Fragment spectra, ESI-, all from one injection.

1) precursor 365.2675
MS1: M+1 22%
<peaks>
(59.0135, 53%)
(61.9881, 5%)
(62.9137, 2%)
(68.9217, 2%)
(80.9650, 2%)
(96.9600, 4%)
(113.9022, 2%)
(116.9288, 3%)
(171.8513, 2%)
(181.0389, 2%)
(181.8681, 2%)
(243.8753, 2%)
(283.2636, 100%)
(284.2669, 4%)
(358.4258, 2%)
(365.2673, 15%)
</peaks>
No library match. Formula candidates: C20H36F3O2- (45% of fragment height). Low-mass fragments fit 59.0135 C2H3O2-. Observed at 7 s. CE 35.

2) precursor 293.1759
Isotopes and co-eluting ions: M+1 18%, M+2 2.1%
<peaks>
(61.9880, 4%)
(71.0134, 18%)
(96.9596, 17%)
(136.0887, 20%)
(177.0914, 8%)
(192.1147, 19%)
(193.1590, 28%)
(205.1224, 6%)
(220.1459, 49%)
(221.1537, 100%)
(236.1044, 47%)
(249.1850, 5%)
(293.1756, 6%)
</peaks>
[M-H]- of C17H26O4; probably CC(C)(C)C1=CC(O)(CCC(=O)O)C=C(C(C)(C)C)C1=O or a near isomer. Class: Prenol lipids. (p = 0.83). Observed at 23 s. CE 35.
Peak formulas, by exact mass: m/z 293.1756 C17H25O4- precursor; m/z 249.1850 C16H25O2- (loss of CO2); m/z 236.1044 C13H16O4-•; m/z 221.1537 C14H21O2- (loss of C3H4O2); m/z 220.1459 C14H20O2-•; m/z 205.1224 C13H17O2- (loss of C4H8O2); m/z 193.1590 C13H21O-; m/z 192.1147 C12H16O2-•; m/z 177.0914 C11H13O2-; m/z 136.0887 C9H12O-•; m/z 71.0134 C3H3O2-
Candidates for C17H26O4 [M-H]-, with the chance of each: CC(C)(C)C1=CC(O)(CCC(=O)O)C=C(C(C)(C)C)C1=O, p=0.48; none of these, p=0.52

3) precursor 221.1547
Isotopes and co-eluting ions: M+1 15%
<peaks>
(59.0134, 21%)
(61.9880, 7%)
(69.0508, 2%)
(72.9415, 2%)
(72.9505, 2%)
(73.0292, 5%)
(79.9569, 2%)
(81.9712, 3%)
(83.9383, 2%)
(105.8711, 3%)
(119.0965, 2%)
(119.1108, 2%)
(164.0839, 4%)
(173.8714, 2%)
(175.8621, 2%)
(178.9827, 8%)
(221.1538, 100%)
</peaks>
The ion is C14H21O2-. This scan alone may not settle the call. Observed at 25 s. CE 35.

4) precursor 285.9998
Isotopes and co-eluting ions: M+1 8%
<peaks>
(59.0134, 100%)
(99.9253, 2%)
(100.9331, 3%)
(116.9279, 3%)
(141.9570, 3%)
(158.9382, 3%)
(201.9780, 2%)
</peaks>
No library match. Formula candidates: C5H10N3O7P2- (51% of fragment height); C7H10Cl2N3O5- (62% of fragment height). Low-mass fragments fit 59.0134 C2H3O2-. Observed at 31 s. CE 35.

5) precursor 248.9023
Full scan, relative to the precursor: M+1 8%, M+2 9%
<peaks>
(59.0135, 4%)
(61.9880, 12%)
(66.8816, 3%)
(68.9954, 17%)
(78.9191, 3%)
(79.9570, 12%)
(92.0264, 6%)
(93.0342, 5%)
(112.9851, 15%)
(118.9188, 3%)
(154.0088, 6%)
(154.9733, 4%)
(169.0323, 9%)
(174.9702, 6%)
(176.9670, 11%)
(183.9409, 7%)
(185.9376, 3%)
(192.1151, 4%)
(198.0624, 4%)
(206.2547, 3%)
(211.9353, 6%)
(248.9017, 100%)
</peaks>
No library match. Formula: undetermined. Observed at 45 s. CE 35.

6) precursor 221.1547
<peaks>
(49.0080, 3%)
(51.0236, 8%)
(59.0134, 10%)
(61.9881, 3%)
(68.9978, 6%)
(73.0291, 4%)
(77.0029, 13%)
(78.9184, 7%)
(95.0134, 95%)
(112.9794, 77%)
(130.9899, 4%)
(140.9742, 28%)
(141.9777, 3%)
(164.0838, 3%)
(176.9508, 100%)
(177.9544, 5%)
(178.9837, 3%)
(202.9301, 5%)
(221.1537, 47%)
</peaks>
Ion C14H21O2-, likely [M-H]- of C14H22O2; structure open. Much of the strong signal is not assigned to this ion. The spectrum may be mixed. Observed at 45 s. CE 35.

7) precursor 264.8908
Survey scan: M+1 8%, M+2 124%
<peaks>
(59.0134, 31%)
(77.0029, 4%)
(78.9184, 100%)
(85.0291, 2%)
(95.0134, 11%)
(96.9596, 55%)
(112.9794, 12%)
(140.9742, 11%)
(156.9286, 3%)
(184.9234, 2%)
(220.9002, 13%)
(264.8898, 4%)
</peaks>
Reads as inorganic or metal-containing ion. (p = 0.80). Observed at 47 s. CE 35.

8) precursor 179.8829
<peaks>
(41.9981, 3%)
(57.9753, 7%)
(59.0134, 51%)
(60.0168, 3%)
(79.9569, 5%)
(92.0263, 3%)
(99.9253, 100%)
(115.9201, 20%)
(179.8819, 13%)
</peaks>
Reads as inorganic or metal-containing ion. (p = 0.80). Observed at 52 s. CE 35.

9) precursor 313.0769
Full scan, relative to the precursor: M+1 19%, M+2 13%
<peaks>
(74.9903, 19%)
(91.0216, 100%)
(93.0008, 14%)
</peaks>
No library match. Formula candidates: C15H13N4O2S- (88% of fragment height). Observed at 53 s. CE 35.

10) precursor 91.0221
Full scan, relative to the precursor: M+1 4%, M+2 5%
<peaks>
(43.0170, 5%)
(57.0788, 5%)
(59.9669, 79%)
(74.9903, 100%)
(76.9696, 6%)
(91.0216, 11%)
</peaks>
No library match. Formula candidates: C3H7OS- (73% of fragment height). Top candidate: [M-H]- of C3H8OS. Observed at 54 s. CE 35.

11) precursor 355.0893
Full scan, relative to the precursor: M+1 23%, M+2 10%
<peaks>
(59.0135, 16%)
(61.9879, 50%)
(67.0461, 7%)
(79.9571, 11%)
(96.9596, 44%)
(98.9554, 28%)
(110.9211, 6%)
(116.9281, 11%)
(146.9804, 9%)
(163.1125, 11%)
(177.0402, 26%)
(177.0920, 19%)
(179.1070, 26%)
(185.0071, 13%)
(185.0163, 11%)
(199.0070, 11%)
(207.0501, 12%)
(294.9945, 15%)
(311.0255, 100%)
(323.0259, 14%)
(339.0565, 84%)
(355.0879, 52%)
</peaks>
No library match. Formula candidates: C13H15N4O8- (59% of fragment height). Low-mass fragments fit 59.0135 C2H3O2-. Observed at 55 s. CE 35.

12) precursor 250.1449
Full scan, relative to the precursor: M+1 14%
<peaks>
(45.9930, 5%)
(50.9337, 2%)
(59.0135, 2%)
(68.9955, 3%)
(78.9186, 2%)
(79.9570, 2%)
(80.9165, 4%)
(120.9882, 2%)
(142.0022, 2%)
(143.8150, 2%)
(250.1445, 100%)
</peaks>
Ion formula probably C14H20NO3-. Observed at 55 s. CE 35.

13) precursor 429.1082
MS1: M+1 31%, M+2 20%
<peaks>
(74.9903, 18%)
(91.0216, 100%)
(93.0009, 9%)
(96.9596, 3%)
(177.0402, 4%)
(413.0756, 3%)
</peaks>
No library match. Formula candidates: C16H21N4O8S- (86% of fragment height). Observed at 55 s. CE 35.

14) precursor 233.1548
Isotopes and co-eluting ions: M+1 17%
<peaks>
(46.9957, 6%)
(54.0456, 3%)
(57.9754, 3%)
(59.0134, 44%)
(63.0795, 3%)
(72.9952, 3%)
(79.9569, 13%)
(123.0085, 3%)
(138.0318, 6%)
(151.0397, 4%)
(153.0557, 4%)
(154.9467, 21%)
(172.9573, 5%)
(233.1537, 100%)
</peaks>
Ion formula probably C15H21O2-. Observed at 56 s. CE 35.

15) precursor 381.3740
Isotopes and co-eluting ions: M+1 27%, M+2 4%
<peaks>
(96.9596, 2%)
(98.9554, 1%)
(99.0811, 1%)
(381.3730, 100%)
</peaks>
Ion formula probably C25H49O2-. Observed at 57 s. CE 35.

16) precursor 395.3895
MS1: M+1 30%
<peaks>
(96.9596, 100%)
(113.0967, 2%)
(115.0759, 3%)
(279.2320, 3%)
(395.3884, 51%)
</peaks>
Ion formula probably C26H51O2-. Another ion of the same compound would help confirm this. Much of the strong signal is not assigned to this ion. Observed at 57 s. CE 35.

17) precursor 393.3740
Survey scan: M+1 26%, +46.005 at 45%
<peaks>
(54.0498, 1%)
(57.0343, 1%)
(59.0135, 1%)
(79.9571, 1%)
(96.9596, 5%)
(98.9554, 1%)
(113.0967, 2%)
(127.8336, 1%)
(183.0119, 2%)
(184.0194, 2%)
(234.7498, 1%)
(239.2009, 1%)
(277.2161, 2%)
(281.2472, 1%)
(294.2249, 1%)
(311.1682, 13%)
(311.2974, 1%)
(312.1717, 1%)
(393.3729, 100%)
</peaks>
The ion is C26H49O2-. Another ion of the same compound would help confirm this. Observed at 57 s. CE 35.

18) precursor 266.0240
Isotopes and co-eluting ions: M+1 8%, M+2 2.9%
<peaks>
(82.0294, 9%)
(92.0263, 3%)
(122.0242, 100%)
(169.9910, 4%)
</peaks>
[M-H]- of C10H9N3O4S, probably nitrososulfamethoxazole, Cc1cc(NS(=O)(=O)c2ccc(N=O)cc2)no1. Class: Benzene and substituted derivatives. (p = 0.78). Observed at 57 s. CE 35.
Peak formulas, by exact mass: m/z 122.0242 C6H4NO2-; m/z 82.0294 C4H4NO- from *c1cc(C)on1
Candidates for C10H9N3O4S [M-H]-, with the chance of each: nitrososulfamethoxazole, Cc1cc(NS(=O)(=O)c2ccc(N=O)cc2)no1, p=0.78; none of these, p=0.22

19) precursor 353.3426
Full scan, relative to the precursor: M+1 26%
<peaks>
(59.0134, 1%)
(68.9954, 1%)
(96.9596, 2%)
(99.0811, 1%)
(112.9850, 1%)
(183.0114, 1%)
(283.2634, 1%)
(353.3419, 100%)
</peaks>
Ion formula probably C23H45O2-. Observed at 57 s. CE 35.

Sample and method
Organism or sample type: Homo sapiens
MS platform: Thermo Orbitrap Fusion Lumos Tribrid
Study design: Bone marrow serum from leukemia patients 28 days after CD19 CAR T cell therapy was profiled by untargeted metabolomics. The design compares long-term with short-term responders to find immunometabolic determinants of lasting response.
Material: bone marrow serum
Time: day 28 after CAR T infusion
Clinical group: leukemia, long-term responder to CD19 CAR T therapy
Method: HILIC negative
Treatment: CD19 CAR T cell therapy
Dataset: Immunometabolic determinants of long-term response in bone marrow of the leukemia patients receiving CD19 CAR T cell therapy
